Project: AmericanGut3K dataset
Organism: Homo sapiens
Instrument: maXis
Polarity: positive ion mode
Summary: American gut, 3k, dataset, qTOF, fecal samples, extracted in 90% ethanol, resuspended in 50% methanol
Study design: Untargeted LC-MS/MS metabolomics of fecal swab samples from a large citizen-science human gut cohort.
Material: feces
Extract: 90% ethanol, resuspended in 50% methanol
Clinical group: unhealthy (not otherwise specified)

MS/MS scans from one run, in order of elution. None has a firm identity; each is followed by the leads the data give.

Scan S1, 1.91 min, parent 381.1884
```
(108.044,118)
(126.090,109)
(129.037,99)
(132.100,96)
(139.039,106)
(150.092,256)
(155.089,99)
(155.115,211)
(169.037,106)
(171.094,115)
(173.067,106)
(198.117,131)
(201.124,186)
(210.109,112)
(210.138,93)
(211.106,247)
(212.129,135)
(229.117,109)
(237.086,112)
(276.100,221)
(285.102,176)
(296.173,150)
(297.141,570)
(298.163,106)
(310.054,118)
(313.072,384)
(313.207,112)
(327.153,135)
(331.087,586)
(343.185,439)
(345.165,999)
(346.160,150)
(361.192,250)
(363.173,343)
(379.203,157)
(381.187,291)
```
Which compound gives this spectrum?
Tentative composition C20H29O7+. This scan alone may not settle the call. Much of the strong signal is not assigned to this ion.

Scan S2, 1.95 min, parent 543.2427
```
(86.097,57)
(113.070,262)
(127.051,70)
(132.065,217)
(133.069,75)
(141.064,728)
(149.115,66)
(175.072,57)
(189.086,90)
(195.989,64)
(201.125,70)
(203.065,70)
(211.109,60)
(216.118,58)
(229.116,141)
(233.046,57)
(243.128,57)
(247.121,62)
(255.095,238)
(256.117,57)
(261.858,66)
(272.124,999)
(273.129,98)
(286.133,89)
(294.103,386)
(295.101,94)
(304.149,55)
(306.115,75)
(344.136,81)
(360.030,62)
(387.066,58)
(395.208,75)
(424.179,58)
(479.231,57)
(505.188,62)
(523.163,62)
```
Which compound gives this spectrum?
Possibly a dimer of the ion at 272.124. Small ions: 132.065 C5H10NO3+, 113.070 C5H9N2O+, 86.097 C5H12N+.

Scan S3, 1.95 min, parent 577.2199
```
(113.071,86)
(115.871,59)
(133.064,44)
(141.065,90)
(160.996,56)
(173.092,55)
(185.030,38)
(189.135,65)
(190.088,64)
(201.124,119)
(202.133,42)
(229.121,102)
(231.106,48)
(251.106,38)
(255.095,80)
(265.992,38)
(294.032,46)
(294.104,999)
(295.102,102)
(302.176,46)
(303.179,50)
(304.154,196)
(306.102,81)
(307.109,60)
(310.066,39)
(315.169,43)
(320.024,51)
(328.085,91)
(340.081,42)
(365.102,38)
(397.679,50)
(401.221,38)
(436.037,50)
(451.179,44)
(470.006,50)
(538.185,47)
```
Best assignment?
Small ions: 141.065 C6H9N2O2+, 113.071 C5H9N2O+.

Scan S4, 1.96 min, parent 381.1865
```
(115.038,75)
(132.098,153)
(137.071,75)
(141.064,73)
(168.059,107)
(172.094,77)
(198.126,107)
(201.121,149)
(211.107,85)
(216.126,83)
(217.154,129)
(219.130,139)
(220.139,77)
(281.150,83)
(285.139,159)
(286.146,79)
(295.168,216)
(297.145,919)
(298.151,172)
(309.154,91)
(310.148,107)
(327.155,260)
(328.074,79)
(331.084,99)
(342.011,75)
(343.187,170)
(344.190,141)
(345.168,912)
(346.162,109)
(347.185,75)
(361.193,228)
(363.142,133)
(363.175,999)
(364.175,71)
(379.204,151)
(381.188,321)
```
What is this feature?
Likely formula C15H28N2O9 ([M+H]+, ion C15H29N2O9+). Likely class: Carboxylic acids and derivatives. This scan alone may not settle the call. Confidence 0.92.
Fragment ions: m/z 115.038 C5H7O3+ | m/z 137.071 C7H9N2O+ | m/z 141.064 C6H9N2O2+ | m/z 198.126 C14H16N+ | m/z 201.121 C9H17N2O3+ | m/z 217.154 C10H21N2O3+ | m/z 281.150 C14H21N2O4+ | m/z 297.145 C14H21N2O5+ | m/z 309.154 C13H25O8+ | m/z 310.148 C12H24NO8+ | m/z 327.155 C15H23N2O6+ | m/z 363.175 C15H27N2O8+ | m/z 381.188 C15H29N2O9+ precursor

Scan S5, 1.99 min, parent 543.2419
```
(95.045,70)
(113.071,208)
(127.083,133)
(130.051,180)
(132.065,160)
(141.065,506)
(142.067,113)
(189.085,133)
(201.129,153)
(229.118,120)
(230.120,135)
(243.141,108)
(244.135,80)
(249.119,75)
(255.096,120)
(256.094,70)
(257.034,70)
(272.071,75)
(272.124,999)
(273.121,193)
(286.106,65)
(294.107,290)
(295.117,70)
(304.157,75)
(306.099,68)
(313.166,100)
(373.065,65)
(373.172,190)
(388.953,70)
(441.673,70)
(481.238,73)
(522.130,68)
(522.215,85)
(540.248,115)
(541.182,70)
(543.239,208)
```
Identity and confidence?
Possibly a dimer of the ion at 272.124. Small ions: 141.065 C6H9N2O2+, 132.065 C5H10NO3+, 113.071 C5H9N2O+.

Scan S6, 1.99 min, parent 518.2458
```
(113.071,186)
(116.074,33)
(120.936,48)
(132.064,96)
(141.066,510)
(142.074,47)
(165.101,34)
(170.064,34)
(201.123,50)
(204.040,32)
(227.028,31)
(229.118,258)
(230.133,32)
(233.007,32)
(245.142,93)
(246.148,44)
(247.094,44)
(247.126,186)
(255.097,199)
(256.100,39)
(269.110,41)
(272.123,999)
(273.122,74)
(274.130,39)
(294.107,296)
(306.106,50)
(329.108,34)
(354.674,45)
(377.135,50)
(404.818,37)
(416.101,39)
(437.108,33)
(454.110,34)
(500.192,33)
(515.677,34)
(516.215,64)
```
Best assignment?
Small ions: 132.064 C5H10NO3+, 113.071 C5H9N2O+.

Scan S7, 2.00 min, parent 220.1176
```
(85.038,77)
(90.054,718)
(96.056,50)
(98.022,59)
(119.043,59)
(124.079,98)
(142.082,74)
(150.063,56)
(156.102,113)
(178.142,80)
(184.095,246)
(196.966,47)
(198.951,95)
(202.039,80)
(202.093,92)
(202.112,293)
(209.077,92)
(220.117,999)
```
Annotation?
Ion formula C9H18NO5+; adduct and structure open. This scan alone may not settle the call.

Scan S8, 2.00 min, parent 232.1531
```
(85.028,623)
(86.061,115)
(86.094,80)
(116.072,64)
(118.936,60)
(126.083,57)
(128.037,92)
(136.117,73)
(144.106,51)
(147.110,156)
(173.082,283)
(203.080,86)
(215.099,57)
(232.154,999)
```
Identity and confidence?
Tentative composition C11H22NO4+.

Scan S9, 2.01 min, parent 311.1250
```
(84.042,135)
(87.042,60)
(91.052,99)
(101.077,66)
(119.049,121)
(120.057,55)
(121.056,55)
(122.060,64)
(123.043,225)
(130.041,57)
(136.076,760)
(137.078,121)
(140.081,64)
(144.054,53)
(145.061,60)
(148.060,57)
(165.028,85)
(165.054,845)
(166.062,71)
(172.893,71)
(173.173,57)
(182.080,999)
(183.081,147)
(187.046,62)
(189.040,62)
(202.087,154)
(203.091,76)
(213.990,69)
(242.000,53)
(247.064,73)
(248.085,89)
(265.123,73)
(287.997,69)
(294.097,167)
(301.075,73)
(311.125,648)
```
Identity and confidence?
Neutral losses: NH3 to 294.097. Small ions: 122.060 C7H8NO+.

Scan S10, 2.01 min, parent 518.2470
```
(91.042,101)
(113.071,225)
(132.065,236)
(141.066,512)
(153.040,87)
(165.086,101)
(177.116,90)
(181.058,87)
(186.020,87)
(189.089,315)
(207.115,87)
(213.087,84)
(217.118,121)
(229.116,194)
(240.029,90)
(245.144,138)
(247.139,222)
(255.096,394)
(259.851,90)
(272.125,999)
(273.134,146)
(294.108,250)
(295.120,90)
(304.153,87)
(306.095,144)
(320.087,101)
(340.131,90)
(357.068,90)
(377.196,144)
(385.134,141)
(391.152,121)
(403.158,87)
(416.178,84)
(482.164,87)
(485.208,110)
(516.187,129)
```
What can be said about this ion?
Small ions: 132.065 C5H10NO3+, 113.071 C5H9N2O+.

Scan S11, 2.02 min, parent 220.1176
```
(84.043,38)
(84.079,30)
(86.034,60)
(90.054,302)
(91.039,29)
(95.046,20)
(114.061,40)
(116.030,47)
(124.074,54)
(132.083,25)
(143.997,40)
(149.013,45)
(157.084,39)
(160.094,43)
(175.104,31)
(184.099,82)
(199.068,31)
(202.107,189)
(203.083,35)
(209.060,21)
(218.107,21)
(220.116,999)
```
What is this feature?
Likely pantothenic acid, CC(C)(CO)C(O)C(=O)NCCC(=O)O (C9H17NO5, [M+H]+). Likely class: Organooxygen compounds. This scan alone may not settle the call. Confidence 0.87.
Ranked candidates for C9H17NO5 [M+H]+: pantothenic acid, CC(C)(CO)C(O)C(=O)NCCC(=O)O: 87% | other: 13%
Fragment ions: m/z 84.043 C4H6NO+ | m/z 84.079 C5H10N+ | m/z 90.054 C3H8NO2+ | m/z 91.039 C3H7O3+ | m/z 124.074 C7H10NO+ | m/z 202.107 C9H16NO4+ | m/z 220.116 C9H18NO5+ precursor

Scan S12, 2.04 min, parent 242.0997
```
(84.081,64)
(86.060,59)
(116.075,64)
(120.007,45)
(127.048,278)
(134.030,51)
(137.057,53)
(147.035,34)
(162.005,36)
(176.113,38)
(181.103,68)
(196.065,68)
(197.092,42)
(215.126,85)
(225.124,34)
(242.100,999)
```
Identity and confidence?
Ion formula C9H17NNaO5+; adduct and structure open. Another ion of the same compound would help confirm this.

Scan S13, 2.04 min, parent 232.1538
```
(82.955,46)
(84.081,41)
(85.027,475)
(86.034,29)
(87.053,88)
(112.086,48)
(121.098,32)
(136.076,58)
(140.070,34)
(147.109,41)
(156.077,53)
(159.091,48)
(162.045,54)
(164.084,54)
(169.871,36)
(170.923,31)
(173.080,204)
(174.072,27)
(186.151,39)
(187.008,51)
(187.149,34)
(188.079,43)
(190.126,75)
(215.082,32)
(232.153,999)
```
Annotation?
Ion formula C11H22NO4+; adduct and structure open.

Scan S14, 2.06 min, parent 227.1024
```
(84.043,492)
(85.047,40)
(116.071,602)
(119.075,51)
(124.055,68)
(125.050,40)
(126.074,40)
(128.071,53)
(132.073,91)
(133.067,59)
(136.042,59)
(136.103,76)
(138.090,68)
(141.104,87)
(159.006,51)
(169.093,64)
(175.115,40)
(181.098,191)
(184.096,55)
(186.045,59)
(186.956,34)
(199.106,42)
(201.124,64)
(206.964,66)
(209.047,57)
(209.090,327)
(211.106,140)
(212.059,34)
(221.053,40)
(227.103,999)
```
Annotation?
Likely formula C10H14N2O4 ([M+H]+, ion C10H15N2O4+). Likely class: Carboxylic acids and derivatives. Confidence 0.78.
Fragment ions: m/z 84.043 C4H6NO+ | m/z 116.071 C5H10NO2+ | m/z 138.090 C8H12NO+ | m/z 184.096 C9H14NO3+ | m/z 199.106 C9H15N2O3+ | m/z 209.090 C10H13N2O3+ | m/z 227.103 C10H15N2O4+ precursor

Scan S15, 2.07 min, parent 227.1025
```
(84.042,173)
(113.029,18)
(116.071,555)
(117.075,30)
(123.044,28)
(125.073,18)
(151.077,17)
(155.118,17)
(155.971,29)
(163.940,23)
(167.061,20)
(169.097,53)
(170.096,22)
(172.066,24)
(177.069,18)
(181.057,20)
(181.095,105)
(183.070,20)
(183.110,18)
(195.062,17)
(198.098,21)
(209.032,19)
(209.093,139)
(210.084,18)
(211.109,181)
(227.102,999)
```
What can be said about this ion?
Likely formula C10H14N2O4 ([M+H]+, ion C10H15N2O4+). Likely class: Carboxylic acids and derivatives. This scan alone may not settle the call. Confidence 0.81.
Ranked candidates for C10H14N2O4 [M+H]+: PyroGlu-Pro, O=C1CCC(C(=O)N2CCCC2C(=O)O)N1: 17% | other: 83%
Fragment ions: m/z 116.071 C5H10NO2+ | m/z 123.044 C7H7O2+ | m/z 169.097 C8H13N2O2+ | m/z 181.095 C9H13N2O2+ | m/z 227.102 C10H15N2O4+ precursor
